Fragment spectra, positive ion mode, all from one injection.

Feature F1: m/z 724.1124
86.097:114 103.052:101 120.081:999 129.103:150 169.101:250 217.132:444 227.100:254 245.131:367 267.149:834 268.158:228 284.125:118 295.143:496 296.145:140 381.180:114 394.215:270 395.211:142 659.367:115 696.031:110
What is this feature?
Low-mass fragments fit 169.101 C13H13+, 129.103 C6H13N2O+, 120.081 C8H10N+, 86.097 C5H12N+. Often a marker: 120.081 (phenylalanine immonium); isomers are possible. No confident formula. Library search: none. tR 178 s.

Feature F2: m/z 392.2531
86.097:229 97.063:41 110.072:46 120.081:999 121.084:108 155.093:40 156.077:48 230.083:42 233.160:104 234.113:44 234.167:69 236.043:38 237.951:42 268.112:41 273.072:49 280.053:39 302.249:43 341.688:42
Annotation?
Ion C21H34N3O4+, likely [M+H]+ of C21H33N3O4; structure open. tR 178 s.
Candidates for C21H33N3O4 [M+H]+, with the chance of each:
Leu-Phe-Leu, CC(C)CC(N)C(=O)NC(Cc1ccccc1)C(=O)NC(CC(C)C)C(=O)O, p=0.11
Phe-Ile-Leu, CCC(C)C(NC(=O)C(N)Cc1ccccc1)C(=O)NC(CC(C)C)C(=O)O, p=0.11
Ile-Phe-Leu, CCC(C)C(N)C(=O)NC(Cc1ccccc1)C(=O)NC(CC(C)C)C(=O)O, p=0.08
Phe-Leu-Leu, CC(C)CC(NC(=O)C(CC(C)C)NC(=O)C(N)Cc1ccccc1)C(=O)O, p=0.07
Leu-Phe-Ile, CCC(C)C(NC(=O)C(Cc1ccccc1)NC(=O)C(N)CC(C)C)C(=O)O, p=0.07
something else, p=0.56
Assigned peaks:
86.097: C5H12N+
120.081: C8H10N+
156.077: C6H10N3O2+
234.113: C13H16NO3+ (C8H18N2O lost)
302.249: C20H32NO+ (CH2N2O3 lost)

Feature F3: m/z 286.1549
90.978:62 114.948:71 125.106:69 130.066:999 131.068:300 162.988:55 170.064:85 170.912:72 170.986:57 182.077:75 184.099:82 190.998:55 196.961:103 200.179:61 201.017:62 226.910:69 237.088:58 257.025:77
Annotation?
Ion C16H20N3O2+, likely [M+H]+ of C16H19N3O2; structure open. This scan alone may not settle the call. tR 179 s.
Assigned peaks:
130.066: C9H8N+ (C7H12N2O2 lost)

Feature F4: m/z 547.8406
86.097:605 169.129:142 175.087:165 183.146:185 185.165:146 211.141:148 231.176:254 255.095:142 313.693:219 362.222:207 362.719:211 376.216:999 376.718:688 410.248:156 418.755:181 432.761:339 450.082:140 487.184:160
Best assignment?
Low-mass fragments fit 86.097 C5H12N+. Often a marker: 86.097 (leucine or isoleucine immonium); isomers are possible. No confident formula. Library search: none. tR 181 s.

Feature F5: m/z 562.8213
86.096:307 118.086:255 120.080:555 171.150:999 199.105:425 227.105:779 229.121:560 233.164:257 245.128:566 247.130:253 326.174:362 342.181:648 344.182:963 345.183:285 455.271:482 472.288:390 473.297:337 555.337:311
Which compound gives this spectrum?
Low-mass fragments fit 171.150 C9H19N2O+, 120.080 C8H10N+, 118.086 C5H12NO2+, 86.096 C5H12N+. Often a marker: 120.080 (phenylalanine immonium), 86.096 (leucine or isoleucine immonium); isomers are possible. No confident formula. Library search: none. tR 186 s.

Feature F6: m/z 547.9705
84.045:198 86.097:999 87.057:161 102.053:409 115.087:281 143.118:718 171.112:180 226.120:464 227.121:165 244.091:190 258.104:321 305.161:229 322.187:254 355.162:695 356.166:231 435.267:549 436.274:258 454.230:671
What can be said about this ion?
Low-mass fragments fit 115.087 C5H11N2O+, 86.097 C5H12N+, 84.045 C4H6NO+. Often a marker: 86.097 (leucine or isoleucine immonium), 84.045 (glutamate or glutamine fragment); isomers are possible. No confident formula. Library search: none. tR 189 s.

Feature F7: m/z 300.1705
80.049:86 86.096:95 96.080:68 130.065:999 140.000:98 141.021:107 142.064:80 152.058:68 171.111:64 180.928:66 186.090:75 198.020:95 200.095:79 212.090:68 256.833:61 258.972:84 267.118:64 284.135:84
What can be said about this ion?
Ion C17H22N3O2+, likely [M+H]+ of C17H21N3O2; structure open. tR 190 s.
Assigned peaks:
80.049: C5H6N+
86.096: C5H12N+
96.080: C6H10N+
130.065: C9H8N+ (C8H14N2O2 lost)
142.064: C10H8N+ (C7H14N2O2 lost)
186.090: C12H12NO+ (C5H10N2O lost)

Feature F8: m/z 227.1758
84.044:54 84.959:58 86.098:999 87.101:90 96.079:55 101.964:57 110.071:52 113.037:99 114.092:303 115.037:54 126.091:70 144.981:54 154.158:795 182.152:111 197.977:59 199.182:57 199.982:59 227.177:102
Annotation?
Ion formula C12H23N2O2+; adduct and structure open. tR 192 s.

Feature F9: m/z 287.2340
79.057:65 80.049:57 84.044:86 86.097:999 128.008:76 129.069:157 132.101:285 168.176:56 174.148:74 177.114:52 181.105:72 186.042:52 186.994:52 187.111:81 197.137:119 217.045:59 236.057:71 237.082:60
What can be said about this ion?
Best ion formula, uncertain: C15H31N2O3+. Likely class: Carboxylic acids and derivatives. tR 196 s.
Candidates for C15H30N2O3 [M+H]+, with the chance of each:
CCC(C)C(NC(=O)NC(C)CCCC(C)C)C(=O)O, p=0.08
4-methyl-2-(octan-2-ylcarbamoylamino)pentanoic acid, CCCCCCC(C)NC(=O)NC(CC(C)C)C(=O)O, p=0.05
4-methyl-2-(octylcarbamoylamino)pentanoic acid, CCCCCCCCNC(=O)NC(CC(C)C)C(=O)O, p=0.04
something else, p=0.83
Assigned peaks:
80.049: C5H6N+
84.044: C4H6NO+
86.097: C5H12N+
132.101: C6H14NO2+ (C9H17NO lost)
168.176: C11H22N+ (C4H9NO3 lost)
174.148: C9H20NO2+ (C6H11NO lost)

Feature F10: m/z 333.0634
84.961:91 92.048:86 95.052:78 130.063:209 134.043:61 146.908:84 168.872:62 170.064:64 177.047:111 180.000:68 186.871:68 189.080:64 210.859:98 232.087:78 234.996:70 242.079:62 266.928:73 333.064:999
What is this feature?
Ion formula C12H14N4NaO4S+; adduct and structure open. Another ion of the same compound would help confirm this. tR 203 s.

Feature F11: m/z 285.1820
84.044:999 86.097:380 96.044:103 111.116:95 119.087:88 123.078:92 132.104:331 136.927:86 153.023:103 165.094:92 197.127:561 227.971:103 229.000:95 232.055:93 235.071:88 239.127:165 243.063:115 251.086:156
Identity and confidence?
Ion C14H25N2O4+, likely [M+H]+ of C14H24N2O4; structure open. This scan alone may not settle the call. tR 211 s.
Assigned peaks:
84.044: C4H6NO+
86.097: C5H12N+ (C9H13NO4 lost)
96.044: C5H6NO+ (C9H19NO3 lost)
197.127: C10H17N2O2+ (C4H8O2 lost)
239.127: C13H19O4+ (CH6N2 lost)

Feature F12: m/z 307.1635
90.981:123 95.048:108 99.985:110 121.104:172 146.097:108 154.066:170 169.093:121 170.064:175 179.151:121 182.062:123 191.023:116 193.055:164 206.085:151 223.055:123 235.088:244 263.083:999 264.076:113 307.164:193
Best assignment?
Best ion formula, uncertain: C14H24N2NaO4+. Another ion of the same compound would help confirm this. Some main peaks are unassigned, so the spectrum may be mixed. tR 212 s.

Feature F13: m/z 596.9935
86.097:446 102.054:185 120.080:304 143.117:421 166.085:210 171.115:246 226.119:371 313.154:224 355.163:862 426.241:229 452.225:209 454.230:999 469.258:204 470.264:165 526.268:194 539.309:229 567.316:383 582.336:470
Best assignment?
Low-mass fragments fit 120.080 C8H10N+, 86.097 C5H12N+. Often a marker: 120.080 (phenylalanine immonium), 86.097 (leucine or isoleucine immonium); isomers are possible. No confident formula. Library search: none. tR 216 s.

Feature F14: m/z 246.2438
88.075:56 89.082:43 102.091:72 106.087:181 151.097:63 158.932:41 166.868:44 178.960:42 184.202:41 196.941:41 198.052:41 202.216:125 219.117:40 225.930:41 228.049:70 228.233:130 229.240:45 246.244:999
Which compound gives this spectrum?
Best ion formula, uncertain: C14H32NO2+. tR 218 s.

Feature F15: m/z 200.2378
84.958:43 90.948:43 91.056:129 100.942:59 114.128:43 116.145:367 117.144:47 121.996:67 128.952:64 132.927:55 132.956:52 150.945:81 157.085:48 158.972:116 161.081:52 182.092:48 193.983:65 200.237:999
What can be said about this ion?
Ion formula C13H30N+; adduct and structure open. This scan alone may not settle the call. tR 230 s.

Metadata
Species: Sutterella wadsworthensis
Instrument: maXis
Preparation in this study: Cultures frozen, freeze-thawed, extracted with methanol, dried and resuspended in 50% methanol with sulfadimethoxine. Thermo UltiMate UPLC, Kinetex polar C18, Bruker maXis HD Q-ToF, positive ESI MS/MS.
Material: bacterial culture
Medium: fecal culture medium with bile salts
Method: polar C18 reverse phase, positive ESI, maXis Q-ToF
Time: 72 h anaerobic incubation
Strain: Sutterella wadsworthensis HGA0223
Extract: methanol
Project: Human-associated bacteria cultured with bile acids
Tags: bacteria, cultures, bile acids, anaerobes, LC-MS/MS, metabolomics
